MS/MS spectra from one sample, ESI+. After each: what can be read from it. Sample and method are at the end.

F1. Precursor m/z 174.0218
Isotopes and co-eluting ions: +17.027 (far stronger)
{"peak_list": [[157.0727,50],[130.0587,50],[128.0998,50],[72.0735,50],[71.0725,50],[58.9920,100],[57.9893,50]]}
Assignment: Composition C6H8NO3S+; not identified further. This ion alone may not settle the call. Much of the strong signal is not assigned to this ion. tR 3.9 min.

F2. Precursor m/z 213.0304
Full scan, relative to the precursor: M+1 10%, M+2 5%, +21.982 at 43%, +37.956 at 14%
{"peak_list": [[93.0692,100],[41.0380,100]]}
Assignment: Ion C6H10N2NaO3S+, likely [M+Na]+ of C6H10N2O3S; structure open. Class: Carboxylic acids and derivatives. This ion alone may not settle the call. (p = 0.93). tR 3.9 min.
Peaks:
- 41.0380 C3H5+

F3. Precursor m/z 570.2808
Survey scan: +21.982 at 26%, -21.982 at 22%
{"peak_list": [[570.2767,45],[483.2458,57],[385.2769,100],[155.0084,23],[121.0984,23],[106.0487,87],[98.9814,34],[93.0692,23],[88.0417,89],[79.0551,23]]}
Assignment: Tentative composition C28H45NO9P+. tR 3.9 min.

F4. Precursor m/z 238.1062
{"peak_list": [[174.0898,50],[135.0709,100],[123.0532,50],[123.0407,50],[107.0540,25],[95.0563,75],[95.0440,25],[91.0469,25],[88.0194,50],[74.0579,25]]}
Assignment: Tentative composition C12H16NO4+. A better scan would help confirm this. Much of the strong signal is not assigned to this ion. tR 3.9 min.

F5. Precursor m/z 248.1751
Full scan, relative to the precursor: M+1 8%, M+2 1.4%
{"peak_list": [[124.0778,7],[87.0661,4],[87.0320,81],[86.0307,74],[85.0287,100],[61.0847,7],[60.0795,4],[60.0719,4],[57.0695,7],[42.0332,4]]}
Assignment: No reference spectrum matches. No formula scored well. Fragments with one fitting formula: 57.0695 C4H9+. tR 3.9 min.

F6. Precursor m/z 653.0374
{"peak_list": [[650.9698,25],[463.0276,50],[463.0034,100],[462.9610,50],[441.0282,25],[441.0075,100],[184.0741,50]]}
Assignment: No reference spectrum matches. Formula candidates: C27H18NaO18+ 0.19. The spectrum may be mixed. tR 3.9 min.

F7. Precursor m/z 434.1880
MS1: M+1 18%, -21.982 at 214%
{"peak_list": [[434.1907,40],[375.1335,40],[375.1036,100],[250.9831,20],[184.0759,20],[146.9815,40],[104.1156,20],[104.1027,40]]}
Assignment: Tentative composition C17H34NNaO8P+. This ion alone may not settle the call. tR 3.9 min.

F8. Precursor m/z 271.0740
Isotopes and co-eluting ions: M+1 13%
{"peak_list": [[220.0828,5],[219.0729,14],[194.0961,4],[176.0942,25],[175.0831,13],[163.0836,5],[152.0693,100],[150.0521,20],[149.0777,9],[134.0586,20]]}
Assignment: Tentatively Cc1ncc(CO)c(C2NC(C(=O)O)CS2)c1O (C11H14N2O4S, [M+H]+). (p = 0.54). tR 3.9 min.
Peaks:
- 152.0693 C8H10NO2+
- 134.0586 C8H8NO+
Structure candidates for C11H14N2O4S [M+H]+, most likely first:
- Cc1ncc(CO)c(C2NC(C(=O)O)CS2)c1O (54%)
- Cc1ncc(CO)c(C=NC(CS)C(=O)O)c1O (in silico) (7%)
- none of these (39%)

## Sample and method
Source: Homo sapiens
Instrument: ABI Sciex 6600 TripleTOF
Study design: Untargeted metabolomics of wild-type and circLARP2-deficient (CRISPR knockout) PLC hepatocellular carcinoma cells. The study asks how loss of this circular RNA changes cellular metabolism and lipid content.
Material: Cultured cells
Genotype: wild type
Strain: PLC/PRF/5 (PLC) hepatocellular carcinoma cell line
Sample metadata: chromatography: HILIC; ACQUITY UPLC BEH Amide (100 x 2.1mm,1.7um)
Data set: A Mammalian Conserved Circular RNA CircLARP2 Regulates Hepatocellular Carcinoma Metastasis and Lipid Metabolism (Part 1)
